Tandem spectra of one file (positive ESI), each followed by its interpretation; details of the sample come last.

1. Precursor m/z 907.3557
362.8278 92
365.2031 152
366.2015 123
445.1724 134 C20H29O11+
447.1626 103
463.1922 151
467.1455 999
468.1511 440
469.1475 259
470.1369 98
470.9810 110
486.1704 92
487.1483 101
510.1716 120
ID: Tentative composition C42H60NaO20+. tR 391 s.

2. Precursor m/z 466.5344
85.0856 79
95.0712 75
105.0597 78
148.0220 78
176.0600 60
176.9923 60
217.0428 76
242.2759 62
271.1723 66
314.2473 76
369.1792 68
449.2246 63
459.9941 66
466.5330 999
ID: Tentative composition C32H68N+. tR 554 s.

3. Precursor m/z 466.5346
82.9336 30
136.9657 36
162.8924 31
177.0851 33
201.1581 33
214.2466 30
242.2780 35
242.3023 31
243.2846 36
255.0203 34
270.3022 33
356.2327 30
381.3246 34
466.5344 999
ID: Tentative composition C32H68N+. This scan alone may not settle the call. tR 558 s.

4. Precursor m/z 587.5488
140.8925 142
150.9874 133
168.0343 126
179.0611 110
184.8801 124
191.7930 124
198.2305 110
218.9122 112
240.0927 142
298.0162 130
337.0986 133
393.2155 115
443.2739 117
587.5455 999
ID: Tentative composition C36H72N2NaO2+. This ion alone may not settle the call. tR 626 s.

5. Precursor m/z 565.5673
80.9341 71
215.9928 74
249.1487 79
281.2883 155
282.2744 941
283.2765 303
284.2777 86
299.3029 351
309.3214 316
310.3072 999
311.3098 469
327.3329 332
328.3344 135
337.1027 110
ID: Ion C36H73N2O2+, likely [M+H]+ of C36H72N2O2; structure open. Much of the strong signal is not assigned to this ion. tR 631 s.

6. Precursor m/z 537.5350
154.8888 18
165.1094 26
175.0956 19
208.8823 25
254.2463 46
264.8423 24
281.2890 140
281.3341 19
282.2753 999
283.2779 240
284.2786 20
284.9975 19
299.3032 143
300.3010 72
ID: Tentative composition C34H69N2O2+. This scan alone may not settle the call. Much of the strong signal is not assigned to this ion. tR 732 s.

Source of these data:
Source given for the study: Porites
Acquired on: maXis
Method: maXis QTOF
Study: Coral Interface Metabolomics
MassIVE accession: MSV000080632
